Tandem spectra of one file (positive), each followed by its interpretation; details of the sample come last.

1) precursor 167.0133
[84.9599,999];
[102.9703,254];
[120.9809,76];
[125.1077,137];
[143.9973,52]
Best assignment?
Likely inorganic or metal-containing ion. RT = 11.2 min CE 30.

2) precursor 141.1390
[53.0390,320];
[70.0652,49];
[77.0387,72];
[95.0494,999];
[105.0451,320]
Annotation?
Ion C8H17N2+, likely [M+H]+ of C8H16N2; structure open. Some main peaks are unassigned, so the spectrum may be mixed. The spectrum may be mixed. RT = 11.2 min CE 30.

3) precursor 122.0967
[68.8841,6];
[79.0545,12] <C6H7+ loss of C2H5N>;
[94.0654,11] <C6H8N+ loss of C2H4>;
[107.0734,6] <C7H9N+•>;
[110.8521,6];
[122.0968,999] <C8H12N+ (precursor)>
What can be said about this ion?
Ion C8H12N+, likely [M+H]+ of C8H11N; structure open. RT = 11.2 min CE 30.
Chance of each structure for C8H11N [M+H]+: 5-Ethyl-2-methylpyridine, CCc1ccc(C)nc1 (0.33) | 2,4,6-Trimethylpyridine, Cc1cc(C)nc(C)c1 (0.09) | 4-ethylaniline, CCc1ccc(N)cc1 (0.08) | none of these (0.50)

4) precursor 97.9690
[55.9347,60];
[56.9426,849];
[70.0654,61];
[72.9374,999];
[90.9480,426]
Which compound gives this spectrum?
Likely inorganic or metal-containing ion. RT = 11.3 min CE 30.

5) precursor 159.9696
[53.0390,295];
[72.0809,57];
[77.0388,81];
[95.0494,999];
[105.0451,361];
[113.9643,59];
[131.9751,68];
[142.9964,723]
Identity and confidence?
No annotation. RT = 11.3 min CE 30.

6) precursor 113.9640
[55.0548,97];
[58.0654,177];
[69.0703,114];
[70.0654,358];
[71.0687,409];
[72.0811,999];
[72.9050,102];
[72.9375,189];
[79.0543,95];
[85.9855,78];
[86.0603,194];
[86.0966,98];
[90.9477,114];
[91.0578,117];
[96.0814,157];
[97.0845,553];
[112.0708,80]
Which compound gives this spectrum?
No annotation. The spectrum may be mixed. RT = 11.3 min CE 30.

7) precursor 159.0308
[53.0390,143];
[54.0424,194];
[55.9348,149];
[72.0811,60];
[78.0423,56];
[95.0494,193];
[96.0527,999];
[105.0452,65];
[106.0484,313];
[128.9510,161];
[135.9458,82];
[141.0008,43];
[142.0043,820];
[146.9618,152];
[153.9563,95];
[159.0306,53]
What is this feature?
Neutral losses: NH3 to 142.0043. By mass alone: 95.0494 C6H7O+, 53.0390 C4H5+. RT = 11.3 min CE 30.

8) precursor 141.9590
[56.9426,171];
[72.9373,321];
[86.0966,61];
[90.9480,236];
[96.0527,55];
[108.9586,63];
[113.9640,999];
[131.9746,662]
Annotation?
Likely inorganic or metal-containing ion. RT = 11.3 min CE 30.

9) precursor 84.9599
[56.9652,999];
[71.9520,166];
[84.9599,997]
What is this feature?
Likely inorganic or metal-containing ion. A better scan would help confirm this. RT = 11.3 min CE 30.

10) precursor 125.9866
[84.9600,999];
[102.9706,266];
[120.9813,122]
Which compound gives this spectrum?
Reads as calcium adduct ion (CaC3H4NO2+). RT = 11.3 min CE 30.

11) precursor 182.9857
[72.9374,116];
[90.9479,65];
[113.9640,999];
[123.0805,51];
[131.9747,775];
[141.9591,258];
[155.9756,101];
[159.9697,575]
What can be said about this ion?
Likely inorganic or metal-containing ion. RT = 11.3 min CE 30.

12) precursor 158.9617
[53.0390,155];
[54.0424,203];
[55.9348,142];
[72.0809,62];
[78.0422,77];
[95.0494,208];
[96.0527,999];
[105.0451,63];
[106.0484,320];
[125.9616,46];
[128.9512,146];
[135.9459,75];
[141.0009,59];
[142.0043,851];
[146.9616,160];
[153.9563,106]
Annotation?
No confident match or formula. The spectrum may be mixed. RT = 11.3 min CE 30.

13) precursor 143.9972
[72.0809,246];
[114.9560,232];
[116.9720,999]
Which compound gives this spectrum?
Likely inorganic or metal-containing ion. A better scan would help confirm this. RT = 11.3 min CE 30.

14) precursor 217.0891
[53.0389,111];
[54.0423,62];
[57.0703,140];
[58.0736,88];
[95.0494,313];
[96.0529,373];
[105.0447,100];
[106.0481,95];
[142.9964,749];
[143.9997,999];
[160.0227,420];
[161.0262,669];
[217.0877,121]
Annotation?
Reads as magnesium adduct ion (MgC4H16N3O4Na+). RT = 11.3 min CE 30.

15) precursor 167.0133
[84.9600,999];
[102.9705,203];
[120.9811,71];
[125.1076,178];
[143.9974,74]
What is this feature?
Likely inorganic or metal-containing ion. RT = 11.3 min CE 30.

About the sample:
Species: Homo sapiens
Acquired on: Thermo Q Exactive Plus Orbitrap
Material: jejunum lumen supernatant
Time: time point 6
Method: HILIC, positive mode
Run details: factor: Time point 6
Data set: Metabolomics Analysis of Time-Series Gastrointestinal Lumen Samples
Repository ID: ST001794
